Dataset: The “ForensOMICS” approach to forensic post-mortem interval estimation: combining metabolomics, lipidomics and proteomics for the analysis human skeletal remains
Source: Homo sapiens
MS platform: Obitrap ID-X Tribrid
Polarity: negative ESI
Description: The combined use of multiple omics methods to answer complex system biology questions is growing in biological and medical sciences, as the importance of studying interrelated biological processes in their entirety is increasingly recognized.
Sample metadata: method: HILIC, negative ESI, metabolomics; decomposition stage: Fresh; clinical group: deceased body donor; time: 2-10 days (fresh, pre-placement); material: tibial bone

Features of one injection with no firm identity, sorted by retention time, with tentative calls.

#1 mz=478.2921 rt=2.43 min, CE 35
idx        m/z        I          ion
1          478.292    459        C23H45NO7P- (precursor)
2          294.348    39
3          281.247    1000       C18H33O2- (loss of C5H12NO5P)
4          196.036    51         C5H11NO5P-
5          156.945    38
ID: Likely the lipid LPE 18:1 (C23H46NO7P, [M-H]-).

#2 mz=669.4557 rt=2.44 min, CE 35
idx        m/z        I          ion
1          669.456    1000       C37H65O10- (precursor)
2          537.126    18
3          517.397    18
4          499.362    74         C28H51O7- (loss of C9H14O3)
5          431.227    68         C21H35O9-
6          323.248    18
7          293.360    18
8          261.133    82         C12H21O6-
9          255.231    238        C16H31O2-
10         253.881    18
11         243.122    70         C12H19O5-
12         221.757    17
13         197.193    17
14         187.097    198        C9H15O4-
15         125.096    323        C8H13O-
16         97.066     33         C6H9O-
ID: Tentative composition C37H65O10-.

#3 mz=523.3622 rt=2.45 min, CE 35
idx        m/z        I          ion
1          523.363    975        C30H51O7- (precursor)
2          279.232    1000       C18H31O2-
3          251.181    352        C19H23-
4          179.142    389        C12H19O-
5          125.096    823        C8H13O-
6          84.051     354
7          73.992     364
ID: The ion is C30H51O7-. Class: Glycerolipids. A better scan would help confirm this.

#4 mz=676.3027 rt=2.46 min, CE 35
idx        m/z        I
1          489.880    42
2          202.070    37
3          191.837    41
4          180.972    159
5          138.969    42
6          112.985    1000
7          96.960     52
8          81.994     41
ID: No annotation.

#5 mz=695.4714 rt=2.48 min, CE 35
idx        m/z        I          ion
1          695.471    1000       C39H67O10- (precursor)
2          525.380    95         C30H53O7- (loss of C9H14O3)
3          463.169    57
4          438.028    59
5          389.340    67         C26H45O2-
6          281.247    203        C18H33O2-
7          261.133    113        C12H21O6-
8          257.158    62
9          187.096    231        C9H15O4-
10         146.950    64
11         138.133    65
12         125.096    392        C8H13O-
ID: Tentative composition C39H67O10-.

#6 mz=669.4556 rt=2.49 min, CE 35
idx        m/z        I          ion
1          669.457    1000       C37H65O10- (precursor)
2          604.068    83
3          499.363    90         C28H51O7- (loss of C9H14O3)
4          498.409    80
5          445.894    75
6          348.886    80
7          308.176    74
8          261.133    95         C12H21O6-
9          255.232    271        C16H31O2-
10         243.122    87         C12H19O5-
11         187.097    150        C9H15O4-
12         125.096    364        C8H13O-
ID: Tentative composition C37H65O10-.

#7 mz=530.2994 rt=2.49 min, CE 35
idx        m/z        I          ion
1          480.308    990
2          456.228    198        C20H40ClNO6P- (loss of C4H10O)
3          384.359    222
4          357.760    182
5          305.993    191
6          303.232    485
7          255.232    1000       C16H31O2-
8          216.125    178        C10H18NO4-
9          147.838    214
10         84.008     249        C3H2NO2-
ID: Likely the lipid LPC 16:0 (C24H50NO7P, [M+Cl]-). A better scan would help confirm this. The spectrum may be mixed.

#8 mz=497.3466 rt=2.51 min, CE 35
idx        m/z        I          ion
1          497.347    523        C28H49O7- (precursor)
2          459.336    152
3          281.247    1000       C18H33O2-
4          273.899    154
5          264.256    166
6          247.059    167
7          238.825    160
8          236.128    160
9          233.061    144
10         168.104    157
11         159.065    333        C7H11O4-
12         97.065     533        C6H9O-
ID: The ion is C28H49O7-. Class: Glycerolipids. A better scan would help confirm this.

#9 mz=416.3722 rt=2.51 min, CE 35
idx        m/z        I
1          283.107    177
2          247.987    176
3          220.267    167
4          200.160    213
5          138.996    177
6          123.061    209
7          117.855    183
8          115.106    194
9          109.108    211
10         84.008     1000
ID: Formula candidates: C24H50NO4-, score 0.08.

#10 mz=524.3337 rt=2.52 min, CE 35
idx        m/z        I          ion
1          524.332    25         C25H51NO8P- (precursor)
2          464.313    1000       C23H47NO6P- (loss of C2H4O2)
3          437.265    221        C21H42O7P- (loss of C4H9NO)
4          239.237    99         C16H31O-
5          224.068    139        C7H15NO5P-
6          168.042    54         C4H11NO4P-
7          152.995    274        C3H6O5P-
8          78.958     125        O3P-
ID: C25H51NO8P-; most likely C24H50NO6P as [M+HCOO]-. No structure assigned. Class: Glycerophospholipids.

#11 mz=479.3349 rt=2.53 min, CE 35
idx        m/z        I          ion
1          479.332    693        C28H47O6- (precursor)
2          435.346    71         C27H47O4- (loss of CO2)
3          415.954    44
4          283.263    93         C18H35O2- (loss of C10H12O4)
5          282.251    1000
6          281.247    360        C18H33O2- (loss of C10H14O4)
7          256.757    37
8          200.956    44
9          197.040    55
10         196.037    105
11         123.081    146        C8H11O-
12         119.960    38
13         87.008     416        C3H3O3-
14         82.023     40
15         78.959     61
ID: Tentative composition C28H47O6-. A better scan would help confirm this.
Candidates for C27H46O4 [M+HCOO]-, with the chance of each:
  3alpha,7alpha,12alpha-trihydroxy-5beta-cholestan-26-al, CC(C=O)CCCC(C)C1CCC2C3C(O)CC4CC(O)CCC4(C)C3CC(O)C12C: 24%
  cholest-7-en-3beta,5alpha,6alpha,9alpha-tetrol, CC(C)CCCC(C)C1CCC2C3=CC(O)C4(O)CC(O)CCC4(C)C3(O)CCC21C: 7%
  something else: 69%

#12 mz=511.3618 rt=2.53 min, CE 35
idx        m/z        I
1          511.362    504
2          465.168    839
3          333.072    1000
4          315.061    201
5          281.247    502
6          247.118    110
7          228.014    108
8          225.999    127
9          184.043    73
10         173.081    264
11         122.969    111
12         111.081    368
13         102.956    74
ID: Tentative composition C29H51O7-. Another ion of the same compound would help confirm this. Some main peaks are unassigned, so the spectrum may be mixed. The spectrum may be mixed.

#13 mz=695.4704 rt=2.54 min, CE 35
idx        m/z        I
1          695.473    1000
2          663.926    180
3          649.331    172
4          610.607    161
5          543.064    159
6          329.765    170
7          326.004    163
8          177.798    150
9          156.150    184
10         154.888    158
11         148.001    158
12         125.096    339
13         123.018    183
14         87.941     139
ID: Tentative composition C39H67O10-. A better scan would help confirm this.

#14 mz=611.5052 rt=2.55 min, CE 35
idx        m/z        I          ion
1          467.275    22
2          446.874    21
3          433.281    30
4          325.036    22
5          279.232    1000       C18H31O2-
6          268.905    22
ID: Tentative composition C40H67O4-.

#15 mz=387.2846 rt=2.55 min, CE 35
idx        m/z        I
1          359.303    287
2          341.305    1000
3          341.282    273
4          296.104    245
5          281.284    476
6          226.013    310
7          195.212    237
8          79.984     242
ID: Tentative composition C20H39N2O5-. Some main peaks are unassigned, so the spectrum may be mixed.
